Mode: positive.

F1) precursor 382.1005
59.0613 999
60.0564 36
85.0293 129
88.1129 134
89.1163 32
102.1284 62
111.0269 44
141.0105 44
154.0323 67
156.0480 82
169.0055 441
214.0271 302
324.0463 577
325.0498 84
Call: Small ions: 102.1284 C6H16N+, 88.1129 C5H14N+, 85.0293 C4H5O2+, 59.0613 C2H7N2+. Ranked ion formulas (unconfirmed): C15H20N5O3S2+, score 0.08. Observed at 1.8 min.

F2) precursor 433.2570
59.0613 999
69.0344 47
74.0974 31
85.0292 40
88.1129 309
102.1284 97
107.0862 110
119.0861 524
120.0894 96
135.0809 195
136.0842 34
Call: Small ions: 119.0861 C9H11+, 107.0862 C8H11+, 102.1284 C6H16N+, 88.1129 C5H14N+, 59.0613 C2H7N2+. Observed at 1.9 min.

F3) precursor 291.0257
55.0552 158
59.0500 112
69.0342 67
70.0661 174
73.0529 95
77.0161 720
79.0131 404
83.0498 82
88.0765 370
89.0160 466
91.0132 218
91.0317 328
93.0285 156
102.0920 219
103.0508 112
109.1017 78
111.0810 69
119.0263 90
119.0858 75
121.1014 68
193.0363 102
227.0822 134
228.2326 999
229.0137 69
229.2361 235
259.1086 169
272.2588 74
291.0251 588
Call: Small ions: 88.0765 C4H10NO+, 70.0661 C4H8N+, 59.0500 C3H7O+, 55.0552 C4H7+. Observed at 2.0 min.

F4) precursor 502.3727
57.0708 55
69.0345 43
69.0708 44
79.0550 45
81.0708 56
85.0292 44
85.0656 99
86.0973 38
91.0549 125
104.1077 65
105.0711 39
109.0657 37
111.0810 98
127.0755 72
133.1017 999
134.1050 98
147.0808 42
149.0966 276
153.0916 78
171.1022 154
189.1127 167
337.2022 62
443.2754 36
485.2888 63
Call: Best ion formula, uncertain: C27H52NO7+. (p = 0.59). Observed at 3.8 min.
Assigned peaks: m/z 57.0708 C4H9+; m/z 69.0345 C4H5O+; m/z 69.0708 C5H9+; m/z 79.0550 C6H7+; m/z 81.0708 C6H9+; m/z 85.0292 C4H5O2+; m/z 85.0656 C5H9O+; m/z 91.0549 C7H7+; m/z 111.0810 C7H11O+; m/z 127.0755 C7H11O2+; m/z 133.1017 C10H13+; m/z 147.0808 C10H11O+; m/z 149.0966 C10H13O+; m/z 153.0916 C9H13O2+; m/z 171.1022 C9H15O3+; m/z 189.1127 C9H17O4+
Possible structures for C27H48O7 [M+NH4]+ (probability): CCCCCCCCCc1ccc(OCCOCCOCCOCCOCCOCCO)cc1: 0.41; other: 0.59

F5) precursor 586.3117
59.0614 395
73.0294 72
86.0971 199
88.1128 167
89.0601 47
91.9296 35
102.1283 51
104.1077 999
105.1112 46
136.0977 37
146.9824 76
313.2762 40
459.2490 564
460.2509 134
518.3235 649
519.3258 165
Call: Small ions: 104.1077 C5H14NO+, 102.1283 C6H16N+, 88.1128 C5H14N+, 86.0971 C5H12N+, 73.0294 C3H5O2+, 59.0614 C2H7N2+. Observed at 4.1 min.

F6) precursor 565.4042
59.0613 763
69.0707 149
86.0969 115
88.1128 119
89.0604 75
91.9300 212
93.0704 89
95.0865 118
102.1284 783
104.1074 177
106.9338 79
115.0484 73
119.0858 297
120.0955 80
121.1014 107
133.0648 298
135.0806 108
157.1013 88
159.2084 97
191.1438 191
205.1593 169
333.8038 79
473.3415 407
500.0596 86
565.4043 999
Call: Small ions: 104.1074 C5H14NO+, 102.1284 C6H16N+, 95.0865 C7H11+, 93.0704 C7H9+, 89.0604 C4H9O2+, 88.1128 C5H14N+, 86.0969 C5H12N+, 69.0707 C5H9+, 59.0613 C2H7N2+. Observed at 4.2 min.

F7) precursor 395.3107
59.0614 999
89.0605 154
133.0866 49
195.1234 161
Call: Best ion formula, uncertain: C19H43N2O6+. This ion alone may not settle the call. (p = 0.68). Observed at 4.5 min.
Assigned peaks: m/z 59.0614 C2H7N2+; m/z 89.0605 C4H9O2+; m/z 133.0866 C6H13O3+; m/z 195.1234 C8H19O5+

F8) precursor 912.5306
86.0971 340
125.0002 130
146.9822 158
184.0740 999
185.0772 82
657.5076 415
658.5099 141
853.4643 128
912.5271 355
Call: Neutral losses: C3H9N to 853.4643. Small ions: 86.0971 C5H12N+. Observed at 8.4 min.

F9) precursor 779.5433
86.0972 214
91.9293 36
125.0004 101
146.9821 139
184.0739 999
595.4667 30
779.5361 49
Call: Best ion formula, uncertain: C42H78NNaO8P+. The selected precursor is its M+1 isotope peak. (p = 0.66). Observed at 12.0 min.

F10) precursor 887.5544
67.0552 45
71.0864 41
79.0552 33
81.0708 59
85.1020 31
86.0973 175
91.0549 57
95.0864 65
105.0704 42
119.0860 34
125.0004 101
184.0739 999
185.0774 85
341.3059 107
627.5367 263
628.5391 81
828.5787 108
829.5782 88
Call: Small ions: 95.0864 C7H11+, 91.0549 C7H7+, 86.0973 C5H12N+, 81.0708 C6H9+. Observed at 12.2 min.

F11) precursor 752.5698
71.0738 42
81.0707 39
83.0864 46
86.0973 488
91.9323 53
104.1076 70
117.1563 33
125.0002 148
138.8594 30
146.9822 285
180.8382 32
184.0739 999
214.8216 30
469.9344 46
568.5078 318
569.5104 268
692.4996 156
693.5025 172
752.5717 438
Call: Neutral losses: C3H9N to 693.5025. Small ions: 104.1076 C5H14NO+, 86.0973 C5H12N+. Observed at 12.3 min.

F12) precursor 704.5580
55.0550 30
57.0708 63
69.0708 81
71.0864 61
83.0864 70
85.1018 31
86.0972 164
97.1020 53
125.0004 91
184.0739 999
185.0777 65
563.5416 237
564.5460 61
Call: Ion formula C39H79NO7P+; adduct and structure open. This scan alone may not settle the call. (p = 0.91). Observed at 13.4 min.
Assigned peaks: m/z 57.0708 C4H9+; m/z 69.0708 C5H9+; m/z 71.0864 C5H11+; m/z 83.0864 C6H11+; m/z 86.0972 C5H12N+; m/z 97.1020 C7H13+; m/z 125.0004 C2H6O4P+; m/z 563.5416 C37H71O3+ (C2H8NO4P lost)

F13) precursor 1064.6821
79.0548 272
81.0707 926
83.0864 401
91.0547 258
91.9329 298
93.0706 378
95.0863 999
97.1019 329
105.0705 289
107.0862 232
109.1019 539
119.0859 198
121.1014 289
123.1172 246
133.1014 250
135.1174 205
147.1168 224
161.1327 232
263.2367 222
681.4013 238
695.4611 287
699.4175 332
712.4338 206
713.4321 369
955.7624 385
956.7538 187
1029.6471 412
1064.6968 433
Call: Neutral losses: H2O + NH3 to 1029.6471. Small ions: 109.1019 C8H13+, 107.0862 C8H11+, 105.0705 C8H9+, 97.1019 C7H13+, 95.0863 C7H11+, 93.0706 C7H9+, 91.0547 C7H7+, 83.0864 C6H11+, 81.0707 C6H9+, 79.0548 C6H7+. Observed at 14.2 min.

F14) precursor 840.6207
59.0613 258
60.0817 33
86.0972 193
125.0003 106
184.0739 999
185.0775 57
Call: Small ions: 86.0972 C5H12N+, 59.0613 C2H7N2+. Observed at 14.3 min.

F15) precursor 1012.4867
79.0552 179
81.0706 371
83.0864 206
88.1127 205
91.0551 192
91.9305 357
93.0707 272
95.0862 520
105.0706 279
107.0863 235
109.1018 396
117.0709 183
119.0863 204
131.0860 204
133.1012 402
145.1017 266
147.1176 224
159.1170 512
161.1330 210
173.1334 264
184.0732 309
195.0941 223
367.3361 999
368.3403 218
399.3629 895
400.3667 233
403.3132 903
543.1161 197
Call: Small ions: 147.1176 C11H15+, 119.0863 C9H11+, 117.0709 C9H9+, 109.1018 C8H13+, 107.0863 C8H11+, 105.0706 C8H9+, 95.0862 C7H11+, 93.0707 C7H9+, 91.0551 C7H7+, 88.1127 C5H14N+, 83.0864 C6H11+, 81.0706 C6H9+, 79.0552 C6H7+. Observed at 14.6 min.

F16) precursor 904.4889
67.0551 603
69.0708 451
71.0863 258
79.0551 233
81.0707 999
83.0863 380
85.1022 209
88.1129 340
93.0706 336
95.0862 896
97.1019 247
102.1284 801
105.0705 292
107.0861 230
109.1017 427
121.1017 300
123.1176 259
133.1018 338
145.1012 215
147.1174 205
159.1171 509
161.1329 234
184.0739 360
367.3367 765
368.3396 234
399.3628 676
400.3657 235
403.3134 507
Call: Small ions: 133.1018 C10H13+, 123.1176 C9H15+, 109.1017 C8H13+, 107.0861 C8H11+, 105.0705 C8H9+, 102.1284 C6H16N+, 97.1019 C7H13+, 95.0862 C7H11+, 93.0706 C7H9+, 88.1129 C5H14N+, 85.1022 C6H13+, 83.0863 C6H11+, 81.0707 C6H9+, 79.0551 C6H7+, 71.0863 C5H11+, 69.0708 C5H9+, 67.0551 C5H7+. Observed at 15.9 min.

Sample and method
Organism: Homo sapiens
Mass spectrometer: Q-Exactive
Preparation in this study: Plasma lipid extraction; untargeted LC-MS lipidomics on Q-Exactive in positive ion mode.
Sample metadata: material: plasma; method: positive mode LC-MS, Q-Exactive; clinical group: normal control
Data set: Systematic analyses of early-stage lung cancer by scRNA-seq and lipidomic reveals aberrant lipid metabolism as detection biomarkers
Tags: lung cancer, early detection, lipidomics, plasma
